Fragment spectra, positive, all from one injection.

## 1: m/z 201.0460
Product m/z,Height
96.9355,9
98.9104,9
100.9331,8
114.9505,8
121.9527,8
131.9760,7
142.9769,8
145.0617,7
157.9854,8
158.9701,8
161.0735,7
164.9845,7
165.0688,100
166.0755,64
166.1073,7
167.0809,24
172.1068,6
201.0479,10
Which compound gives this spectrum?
Tentative composition C13H10Cl+. Observed at 354 s.
Ranked candidates: 4-Chlorobenzhydrol, OC(c1ccccc1)c1ccc(Cl)cc1 as [M+H-H2O]+: 0.11 | 1-chloro-3-(3-methylidenehexa-4,5-dien-1-ynyl)benzene, C=C=CC(=C)C#Cc1cccc(Cl)c1 as [M+H]+: 0.04 | none of these: 0.85
Annotated peaks: 165.0688 C13H9+ (HCl lost)

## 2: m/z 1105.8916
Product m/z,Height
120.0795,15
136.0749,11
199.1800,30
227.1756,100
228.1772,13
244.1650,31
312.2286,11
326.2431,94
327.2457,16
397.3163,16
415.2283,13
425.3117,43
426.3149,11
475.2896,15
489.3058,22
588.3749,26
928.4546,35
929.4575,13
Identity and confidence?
No confident formula. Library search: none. Observed at 375 s.

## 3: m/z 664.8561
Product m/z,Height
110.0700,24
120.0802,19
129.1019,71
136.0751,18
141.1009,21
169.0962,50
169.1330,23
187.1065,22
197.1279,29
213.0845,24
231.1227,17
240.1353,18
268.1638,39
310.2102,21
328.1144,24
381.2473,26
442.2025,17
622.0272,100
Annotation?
Low-mass fragments fit 169.1330 C9H17N2O+, 136.0751 C8H10NO+, 110.0700 C5H8N3+. Often a marker: 136.0751 (tyrosine immonium), 110.0700 (histidine immonium); isomers are possible. No confident formula. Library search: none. Observed at 346 s.

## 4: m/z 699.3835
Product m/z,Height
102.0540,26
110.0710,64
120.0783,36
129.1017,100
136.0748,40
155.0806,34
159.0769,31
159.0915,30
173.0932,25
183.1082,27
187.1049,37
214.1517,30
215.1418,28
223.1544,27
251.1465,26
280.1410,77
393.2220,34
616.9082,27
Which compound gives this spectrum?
Low-mass fragments fit 102.0540 C4H8NO2+. No confident formula. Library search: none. Observed at 370 s.

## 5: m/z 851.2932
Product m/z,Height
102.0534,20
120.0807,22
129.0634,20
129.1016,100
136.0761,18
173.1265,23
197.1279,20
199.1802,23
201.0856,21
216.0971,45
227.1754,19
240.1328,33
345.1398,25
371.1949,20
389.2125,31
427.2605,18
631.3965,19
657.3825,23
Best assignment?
No confident formula. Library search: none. Observed at 348 s.

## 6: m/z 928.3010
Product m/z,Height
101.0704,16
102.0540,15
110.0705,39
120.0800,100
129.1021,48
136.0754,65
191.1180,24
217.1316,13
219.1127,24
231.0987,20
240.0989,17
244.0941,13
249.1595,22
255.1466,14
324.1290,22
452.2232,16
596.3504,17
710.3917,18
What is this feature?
Low-mass fragments fit 136.0754 C8H10NO+, 110.0705 C5H8N3+, 102.0540 C4H8NO2+, 101.0704 C4H9N2O+. Often a marker: 136.0754 (tyrosine immonium), 110.0705 (histidine immonium); isomers are possible. No confident formula. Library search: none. Observed at 372 s.

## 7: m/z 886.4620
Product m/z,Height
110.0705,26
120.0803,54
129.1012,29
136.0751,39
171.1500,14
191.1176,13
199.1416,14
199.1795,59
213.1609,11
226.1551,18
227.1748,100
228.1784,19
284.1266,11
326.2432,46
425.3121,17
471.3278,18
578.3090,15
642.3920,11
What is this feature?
Low-mass fragments fit 136.0751 C8H10NO+, 110.0705 C5H8N3+. Often a marker: 136.0751 (tyrosine immonium), 110.0705 (histidine immonium); isomers are possible. No confident formula. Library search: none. Observed at 365 s.

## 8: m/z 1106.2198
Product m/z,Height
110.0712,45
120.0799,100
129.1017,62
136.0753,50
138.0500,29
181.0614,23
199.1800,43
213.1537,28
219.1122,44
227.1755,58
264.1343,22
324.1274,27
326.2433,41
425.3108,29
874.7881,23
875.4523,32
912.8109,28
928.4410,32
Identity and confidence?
Low-mass fragments fit 136.0753 C8H10NO+. Often a marker: 136.0753 (tyrosine immonium); isomers are possible. No confident formula. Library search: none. Observed at 364 s.

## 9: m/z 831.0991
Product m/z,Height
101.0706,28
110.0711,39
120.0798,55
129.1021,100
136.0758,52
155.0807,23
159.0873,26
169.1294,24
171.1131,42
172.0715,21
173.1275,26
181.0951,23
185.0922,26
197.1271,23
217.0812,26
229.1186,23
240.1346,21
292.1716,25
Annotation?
Low-mass fragments fit 136.0758 C8H10NO+, 101.0706 C4H9N2O+. Often a marker: 136.0758 (tyrosine immonium); isomers are possible. No confident formula. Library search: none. Observed at 353 s.

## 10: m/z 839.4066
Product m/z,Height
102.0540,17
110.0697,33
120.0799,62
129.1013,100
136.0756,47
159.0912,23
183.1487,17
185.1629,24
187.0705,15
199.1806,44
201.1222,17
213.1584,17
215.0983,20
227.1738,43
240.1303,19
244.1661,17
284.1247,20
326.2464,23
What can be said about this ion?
Low-mass fragments fit 159.0912 C10H11N2+, 136.0756 C8H10NO+, 102.0540 C4H8NO2+. Often a marker: 159.0912 (tryptophan immonium), 136.0756 (tyrosine immonium); isomers are possible. No confident formula. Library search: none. Observed at 377 s.

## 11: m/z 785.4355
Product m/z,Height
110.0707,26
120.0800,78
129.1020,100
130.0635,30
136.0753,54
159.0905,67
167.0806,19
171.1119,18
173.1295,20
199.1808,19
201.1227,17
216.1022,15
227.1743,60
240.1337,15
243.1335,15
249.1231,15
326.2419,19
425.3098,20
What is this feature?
Low-mass fragments fit 159.0905 C10H11N2+, 136.0753 C8H10NO+, 110.0707 C5H8N3+. Often a marker: 159.0905 (tryptophan immonium), 136.0753 (tyrosine immonium), 110.0707 (histidine immonium); isomers are possible. No confident formula. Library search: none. Observed at 359 s.

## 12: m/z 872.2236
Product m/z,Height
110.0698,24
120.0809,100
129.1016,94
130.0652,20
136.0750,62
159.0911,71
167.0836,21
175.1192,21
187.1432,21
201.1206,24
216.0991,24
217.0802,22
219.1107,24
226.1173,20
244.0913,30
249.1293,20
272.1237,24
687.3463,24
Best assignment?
Low-mass fragments fit 159.0911 C10H11N2+, 136.0750 C8H10NO+, 130.0652 C9H8N+. Often a marker: 159.0911 (tryptophan immonium), 136.0750 (tyrosine immonium), 130.0652 (indole methylene); isomers are possible. No confident formula. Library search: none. Observed at 361 s.

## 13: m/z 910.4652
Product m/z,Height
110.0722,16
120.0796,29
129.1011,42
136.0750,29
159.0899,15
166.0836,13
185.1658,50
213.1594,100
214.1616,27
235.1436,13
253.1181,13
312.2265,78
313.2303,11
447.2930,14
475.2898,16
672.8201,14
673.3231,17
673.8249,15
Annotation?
No confident formula. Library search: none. Observed at 367 s.

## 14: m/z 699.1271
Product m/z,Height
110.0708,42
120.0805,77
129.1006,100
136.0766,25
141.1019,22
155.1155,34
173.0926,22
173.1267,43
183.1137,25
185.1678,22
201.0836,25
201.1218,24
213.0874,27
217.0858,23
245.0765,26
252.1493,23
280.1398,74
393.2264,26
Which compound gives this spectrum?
Low-mass fragments fit 141.1019 C7H13N2O+. No confident formula. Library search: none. Observed at 368 s.

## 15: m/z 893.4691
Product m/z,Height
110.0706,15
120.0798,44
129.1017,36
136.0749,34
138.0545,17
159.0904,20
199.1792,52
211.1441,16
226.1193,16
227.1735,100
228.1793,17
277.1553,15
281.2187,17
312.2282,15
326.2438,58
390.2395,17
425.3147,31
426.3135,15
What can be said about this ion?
Low-mass fragments fit 159.0904 C10H11N2+, 138.0545 C7H8NO2+, 110.0706 C5H8N3+. Often a marker: 159.0904 (tryptophan immonium), 110.0706 (histidine immonium); isomers are possible. No confident formula. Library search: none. Observed at 349 s.

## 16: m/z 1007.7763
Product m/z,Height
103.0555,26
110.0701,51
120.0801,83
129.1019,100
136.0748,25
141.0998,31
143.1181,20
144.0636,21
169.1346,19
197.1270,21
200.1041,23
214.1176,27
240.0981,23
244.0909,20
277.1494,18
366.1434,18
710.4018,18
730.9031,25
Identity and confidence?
Low-mass fragments fit 110.0701 C5H8N3+. Often a marker: 110.0701 (histidine immonium); isomers are possible. No confident formula. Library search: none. Observed at 366 s.

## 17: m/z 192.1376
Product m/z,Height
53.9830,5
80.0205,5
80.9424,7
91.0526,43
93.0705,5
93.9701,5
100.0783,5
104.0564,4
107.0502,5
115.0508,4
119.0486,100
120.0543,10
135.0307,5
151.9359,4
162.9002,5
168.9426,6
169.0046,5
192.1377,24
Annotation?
The ion is C12H18NO+. A better scan would help confirm this. Observed at 358 s.
Annotated peaks: 119.0486 C8H7O+ (C4H11N lost) | 192.1377 C12H18NO+ (precursor)

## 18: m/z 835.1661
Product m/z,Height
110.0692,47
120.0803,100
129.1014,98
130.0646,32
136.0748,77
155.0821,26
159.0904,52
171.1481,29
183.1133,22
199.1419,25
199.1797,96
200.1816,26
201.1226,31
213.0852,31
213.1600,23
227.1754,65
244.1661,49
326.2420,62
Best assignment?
Low-mass fragments fit 159.0904 C10H11N2+, 130.0646 C9H8N+. Often a marker: 159.0904 (tryptophan immonium), 130.0646 (indole methylene); isomers are possible. No confident formula. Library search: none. Observed at 376 s.

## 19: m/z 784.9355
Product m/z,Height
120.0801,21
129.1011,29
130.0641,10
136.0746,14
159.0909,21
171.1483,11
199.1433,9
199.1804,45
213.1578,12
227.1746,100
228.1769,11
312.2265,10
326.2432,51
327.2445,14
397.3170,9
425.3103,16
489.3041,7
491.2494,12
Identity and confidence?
Low-mass fragments fit 159.0909 C10H11N2+, 130.0641 C9H8N+. Often a marker: 159.0909 (tryptophan immonium); isomers are possible. No confident formula. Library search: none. Observed at 357 s.

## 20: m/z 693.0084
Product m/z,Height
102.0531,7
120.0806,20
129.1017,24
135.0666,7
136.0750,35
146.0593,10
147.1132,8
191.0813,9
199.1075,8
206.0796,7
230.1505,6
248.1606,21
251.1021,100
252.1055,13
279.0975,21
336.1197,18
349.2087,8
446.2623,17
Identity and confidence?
No confident formula. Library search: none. Observed at 352 s.

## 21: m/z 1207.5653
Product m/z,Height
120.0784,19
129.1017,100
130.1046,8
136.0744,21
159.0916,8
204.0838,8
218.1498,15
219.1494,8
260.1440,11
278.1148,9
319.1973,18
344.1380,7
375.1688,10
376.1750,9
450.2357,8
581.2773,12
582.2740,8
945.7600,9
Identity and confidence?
No confident formula. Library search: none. Observed at 374 s.

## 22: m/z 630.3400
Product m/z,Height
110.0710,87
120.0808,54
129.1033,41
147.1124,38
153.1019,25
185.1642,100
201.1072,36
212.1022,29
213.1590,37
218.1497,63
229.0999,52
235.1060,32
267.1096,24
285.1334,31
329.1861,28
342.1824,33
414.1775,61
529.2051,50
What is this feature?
Low-mass fragments fit 153.1019 C8H13N2O+, 147.1124 C6H15N2O2+. No confident formula. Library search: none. Observed at 351 s.

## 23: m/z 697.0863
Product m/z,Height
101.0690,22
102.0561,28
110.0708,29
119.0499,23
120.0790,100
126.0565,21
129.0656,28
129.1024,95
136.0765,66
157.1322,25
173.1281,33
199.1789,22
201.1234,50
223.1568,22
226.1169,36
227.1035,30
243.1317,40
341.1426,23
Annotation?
Low-mass fragments fit 110.0708 C5H8N3+. Often a marker: 110.0708 (histidine immonium); isomers are possible. No confident formula. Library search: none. Observed at 346 s.

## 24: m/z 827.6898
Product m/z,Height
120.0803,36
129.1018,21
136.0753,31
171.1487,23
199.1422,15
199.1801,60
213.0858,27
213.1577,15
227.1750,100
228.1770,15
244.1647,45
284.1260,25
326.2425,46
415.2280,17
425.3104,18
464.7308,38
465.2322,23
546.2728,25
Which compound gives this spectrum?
Low-mass fragments fit 171.1487 C9H19N2O+, 136.0753 C8H10NO+. Often a marker: 136.0753 (tyrosine immonium); isomers are possible. No confident formula. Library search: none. Observed at 375 s.

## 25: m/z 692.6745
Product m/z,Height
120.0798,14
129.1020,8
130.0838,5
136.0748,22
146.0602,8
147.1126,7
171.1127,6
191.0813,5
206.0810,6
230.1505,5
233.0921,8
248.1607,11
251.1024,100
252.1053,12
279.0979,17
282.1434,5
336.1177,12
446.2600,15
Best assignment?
No confident formula. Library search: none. Observed at 350 s.

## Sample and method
Sample origin: Homo sapiens
Acquired on: maXis
Study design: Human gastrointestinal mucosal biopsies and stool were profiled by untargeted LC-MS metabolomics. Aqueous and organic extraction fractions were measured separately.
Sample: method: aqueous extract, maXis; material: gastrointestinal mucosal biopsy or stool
Project: Human dataset
